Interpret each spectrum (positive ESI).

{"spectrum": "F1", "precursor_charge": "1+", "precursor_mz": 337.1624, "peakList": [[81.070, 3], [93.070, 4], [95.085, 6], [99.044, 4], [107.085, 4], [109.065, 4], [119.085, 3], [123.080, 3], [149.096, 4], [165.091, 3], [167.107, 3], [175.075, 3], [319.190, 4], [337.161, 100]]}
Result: Ion C16H26NaO6+, likely [M+Na]+ of C16H26O6; structure open. A better scan would help confirm this. Retention time: 267 s.
Assigned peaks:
- 81.070 C6H9+
- 93.070 C7H9+
- 95.085 C7H11+
- 99.044 C5H7O2+
- 107.085 C8H11+
- 109.065 C7H9O+
- 119.085 C9H11+
- 123.080 C8H11O+
- 149.096 C10H13O+
- 165.091 C10H13O2+
- 167.107 C10H15O2+
- 175.075 C11H11O2+
- 337.161 C16H26NaO6+ (precursor)

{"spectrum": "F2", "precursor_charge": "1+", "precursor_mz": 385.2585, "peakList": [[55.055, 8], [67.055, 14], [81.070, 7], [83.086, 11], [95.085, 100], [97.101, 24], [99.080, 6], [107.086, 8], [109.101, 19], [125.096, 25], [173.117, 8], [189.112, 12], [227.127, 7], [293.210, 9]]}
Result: Best ion formula, uncertain: C21H37O6+. Retention time: 269 s.
Assigned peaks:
- 55.055 C4H7+
- 67.055 C5H7+
- 81.070 C6H9+
- 83.086 C6H11+
- 95.085 C7H11+
- 97.101 C7H13+
- 99.080 C6H11O+
- 107.086 C8H11+
- 109.101 C8H13+
- 125.096 C8H13O+
- 173.117 C9H17O3+
- 189.112 C9H17O4+
- 227.127 C12H19O4+
- 293.210 C18H29O3+ (loss of C3H8O3)

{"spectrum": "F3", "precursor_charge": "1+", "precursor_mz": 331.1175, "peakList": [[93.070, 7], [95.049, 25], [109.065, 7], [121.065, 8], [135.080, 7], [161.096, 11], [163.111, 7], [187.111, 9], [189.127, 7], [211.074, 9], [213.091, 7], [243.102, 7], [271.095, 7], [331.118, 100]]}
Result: [M+H]+ of C18H18O6; best candidate, uncertain: Triallyl trimellitate, C=CCOC(=O)c1ccc(C(=O)OCC=C)c(C(=O)OCC=C)c1. Retention time: 269 s.
Assigned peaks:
- 93.070 C7H9+
- 95.049 C6H7O+
- 109.065 C7H9O+
- 121.065 C8H9O+
- 135.080 C9H11O+
- 161.096 C11H13O+
- 163.111 C11H15O+
- 187.111 C13H15O+
- 213.091 C14H13O2+
- 243.102 C15H15O3+ (loss of C3H4O3)
- 271.095 C16H15O4+ (loss of C2H4O2)
- 331.118 C18H19O6+ (precursor)
Structure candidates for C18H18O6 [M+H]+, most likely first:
- Triallyl trimellitate, C=CCOC(=O)c1ccc(C(=O)OCC=C)c(C(=O)OCC=C)c1: 0.52
- none of these: 0.48

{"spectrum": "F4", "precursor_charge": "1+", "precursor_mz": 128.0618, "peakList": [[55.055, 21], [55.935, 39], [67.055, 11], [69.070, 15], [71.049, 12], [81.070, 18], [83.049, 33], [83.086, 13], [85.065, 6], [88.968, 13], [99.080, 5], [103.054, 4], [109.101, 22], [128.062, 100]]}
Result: Reads as inorganic or metal-containing ion. A better scan would help confirm this. Retention time: 270 s.

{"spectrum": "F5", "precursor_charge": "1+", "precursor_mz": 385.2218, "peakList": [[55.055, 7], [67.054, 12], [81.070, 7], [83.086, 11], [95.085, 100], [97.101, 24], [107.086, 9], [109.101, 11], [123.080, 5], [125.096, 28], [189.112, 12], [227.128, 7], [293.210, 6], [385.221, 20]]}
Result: Ion C20H33O7+, likely [M+H]+ of C20H32O7; structure open. A better scan would help confirm this. Retention time: 270 s.
Assigned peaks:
- 55.055 C4H7+
- 67.054 C5H7+
- 81.070 C6H9+
- 83.086 C6H11+
- 95.085 C7H11+
- 97.101 C7H13+
- 107.086 C8H11+
- 109.101 C8H13+
- 123.080 C8H11O+
- 125.096 C8H13O+
- 189.112 C9H17O4+
- 227.128 C12H19O4+
- 293.210 C18H29O3+ (loss of C2H4O4)
- 385.221 C20H33O7+ (precursor)

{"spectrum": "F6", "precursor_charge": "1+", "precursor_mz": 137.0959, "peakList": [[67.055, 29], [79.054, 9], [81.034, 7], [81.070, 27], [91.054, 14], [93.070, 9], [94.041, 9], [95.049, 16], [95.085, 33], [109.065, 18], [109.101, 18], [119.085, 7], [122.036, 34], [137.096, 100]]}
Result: Ion formula C9H13O+; adduct and structure open. Retention time: 271 s.
Assigned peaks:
- 67.055 C5H7+ (loss of C4H6O)
- 79.054 C6H7+ (loss of C3H6O)
- 81.034 C5H5O+ (loss of C4H8)
- 81.070 C6H9+ (loss of C3H4O)
- 91.054 C7H7+ (loss of C2H6O)
- 93.070 C7H9+ (loss of C2H4O)
- 94.041 C6H6O+•
- 95.049 C6H7O+ (loss of C3H6)
- 95.085 C7H11+ (loss of C2H2O)
- 109.065 C7H9O+ (loss of C2H4)
- 109.101 C8H13+ (loss of CO)
- 119.085 C9H11+ (loss of H2O)
- 137.096 C9H13O+ (precursor)

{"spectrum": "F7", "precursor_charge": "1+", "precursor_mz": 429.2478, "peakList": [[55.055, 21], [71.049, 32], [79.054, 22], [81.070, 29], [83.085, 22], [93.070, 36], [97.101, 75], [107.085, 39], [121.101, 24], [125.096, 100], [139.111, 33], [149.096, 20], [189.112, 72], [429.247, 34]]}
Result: Ion C22H37O8+, likely [M+H]+ of C22H36O8; structure open. Retention time: 271 s.
Assigned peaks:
- 55.055 C4H7+
- 71.049 C4H7O+
- 79.054 C6H7+
- 81.070 C6H9+
- 83.085 C6H11+
- 93.070 C7H9+
- 97.101 C7H13+
- 107.085 C8H11+
- 121.101 C9H13+
- 125.096 C8H13O+
- 139.111 C9H15O+
- 149.096 C10H13O+
- 189.112 C9H17O4+
- 429.247 C22H37O8+ (precursor)

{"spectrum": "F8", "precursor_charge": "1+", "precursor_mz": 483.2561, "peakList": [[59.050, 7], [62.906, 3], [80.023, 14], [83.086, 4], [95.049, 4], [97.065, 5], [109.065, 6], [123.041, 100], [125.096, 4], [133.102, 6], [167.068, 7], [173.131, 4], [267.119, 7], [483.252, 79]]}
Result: Candidate ion formulas, none certain: C23H40NaO9+ (84% of fragment height). The first would be C23H40O9 as [M+Na]+. Assuming C23H40NaO9+: fragment formulas: 167.068 C7H12NaO3+, 133.102 C10H13+, 123.041 C5H8NaO2+, 109.065 C7H9O+, 97.065 C6H9O+, 59.050 C3H7O+. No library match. Retention time: 272 s.

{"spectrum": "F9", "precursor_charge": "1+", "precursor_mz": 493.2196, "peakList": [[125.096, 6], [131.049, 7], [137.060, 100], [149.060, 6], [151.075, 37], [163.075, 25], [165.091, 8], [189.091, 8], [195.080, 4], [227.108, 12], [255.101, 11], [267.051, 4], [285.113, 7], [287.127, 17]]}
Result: Best ion formula, uncertain: C29H33O7+. Retention time: 273 s.
Assigned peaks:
- 125.096 C8H13O+
- 131.049 C9H7O+
- 137.060 C8H9O2+
- 149.060 C9H9O2+
- 151.075 C9H11O2+
- 163.075 C10H11O2+
- 165.091 C10H13O2+
- 189.091 C12H13O2+
- 255.101 C16H15O3+
- 287.127 C17H19O4+

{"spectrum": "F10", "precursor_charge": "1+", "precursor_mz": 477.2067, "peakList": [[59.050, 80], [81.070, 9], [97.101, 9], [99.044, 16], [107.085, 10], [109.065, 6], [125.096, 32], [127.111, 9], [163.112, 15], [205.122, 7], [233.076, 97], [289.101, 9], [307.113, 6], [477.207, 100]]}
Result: Low-mass fragments fit 163.112 C11H15O+, 127.111 C8H15O+, 125.096 C8H13O+, 109.065 C7H9O+, 107.085 C8H11+, 99.044 C5H7O2+, 97.101 C7H13+, 81.070 C6H9+, 59.050 C3H7O+. No formula scored well. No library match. Retention time: 274 s.

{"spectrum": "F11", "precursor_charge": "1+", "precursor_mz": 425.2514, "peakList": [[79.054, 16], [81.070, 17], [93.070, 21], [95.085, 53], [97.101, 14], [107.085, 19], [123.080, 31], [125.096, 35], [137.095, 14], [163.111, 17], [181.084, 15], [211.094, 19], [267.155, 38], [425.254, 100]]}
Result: Low-mass fragments fit 163.111 C11H15O+, 125.096 C8H13O+, 107.085 C8H11+, 97.101 C7H13+, 95.085 C7H11+, 93.070 C7H9+, 81.070 C6H9+, 79.054 C6H7+. No formula scored well. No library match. Retention time: 274 s.

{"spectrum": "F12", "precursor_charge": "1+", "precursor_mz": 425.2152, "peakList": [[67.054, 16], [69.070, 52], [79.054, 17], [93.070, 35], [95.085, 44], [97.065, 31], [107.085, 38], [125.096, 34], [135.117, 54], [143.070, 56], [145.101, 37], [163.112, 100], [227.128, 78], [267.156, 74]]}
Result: Best ion formula, uncertain: C20H34NaO8+. Another ion of the same compound would help confirm this. Retention time: 276 s.
Assigned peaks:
- 67.054 C5H7+
- 69.070 C5H9+
- 79.054 C6H7+
- 93.070 C7H9+
- 95.085 C7H11+
- 97.065 C6H9O+
- 107.085 C8H11+
- 125.096 C8H13O+
- 135.117 C10H15+
- 143.070 C7H11O3+
- 145.101 C11H13+
- 163.112 C11H15O+
- 227.128 C12H19O4+
- 267.156 C13H24NaO4+

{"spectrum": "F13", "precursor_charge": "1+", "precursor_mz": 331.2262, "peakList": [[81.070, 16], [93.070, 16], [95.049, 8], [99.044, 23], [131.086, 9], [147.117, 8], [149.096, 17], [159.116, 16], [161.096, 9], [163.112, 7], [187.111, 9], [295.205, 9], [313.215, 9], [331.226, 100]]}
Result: Ion C21H31O3+, likely [M+H]+ of C21H30O3; structure open. Retention time: 276 s.
Assigned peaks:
- 81.070 C6H9+
- 93.070 C7H9+
- 95.049 C6H7O+
- 99.044 C5H7O2+
- 131.086 C10H11+
- 147.117 C11H15+
- 149.096 C10H13O+
- 159.116 C12H15+
- 161.096 C11H13O+
- 163.112 C11H15O+
- 187.111 C13H15O+
- 295.205 C21H27O+ (loss of 2 H2O)
- 331.226 C21H31O3+ (precursor)

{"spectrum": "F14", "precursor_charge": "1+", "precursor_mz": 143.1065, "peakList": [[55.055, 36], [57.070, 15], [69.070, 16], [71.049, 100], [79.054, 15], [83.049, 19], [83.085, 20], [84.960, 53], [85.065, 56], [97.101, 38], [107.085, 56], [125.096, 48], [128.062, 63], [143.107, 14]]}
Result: Ion C8H15O2+, likely [M+H]+ of C8H14O2; structure open. Retention time: 276 s.
Assigned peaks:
- 55.055 C4H7+ (loss of C4H8O2)
- 57.070 C4H9+ (loss of C4H6O2)
- 69.070 C5H9+ (loss of C3H6O2)
- 71.049 C4H7O+ (loss of C4H8O)
- 79.054 C6H7+ (loss of C2H8O2)
- 83.049 C5H7O+ (loss of C3H8O)
- 83.085 C6H11+ (loss of C2H4O2)
- 85.065 C5H9O+ (loss of C3H6O)
- 97.101 C7H13+ (loss of CH2O2)
- 107.085 C8H11+ (loss of 2 H2O)
- 125.096 C8H13O+ (loss of H2O)
- 143.107 C8H15O2+ (precursor)

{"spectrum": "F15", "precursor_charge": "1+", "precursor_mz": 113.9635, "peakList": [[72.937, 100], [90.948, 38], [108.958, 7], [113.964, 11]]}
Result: Likely iron adduct ion: FeC2H4NO+. Retention time: 277 s.

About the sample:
Sample origin: Homo sapiens
Mass spectrometer: Q Exactive
Time: visit 2
Treatment: sleep restriction/sleep loss
Method: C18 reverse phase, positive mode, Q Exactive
Material: stool
Extract: ethanol-water (9:1)
Project: ONR Primary - Stool
Keywords: metabolomics, GNPS, Humans, Sleep
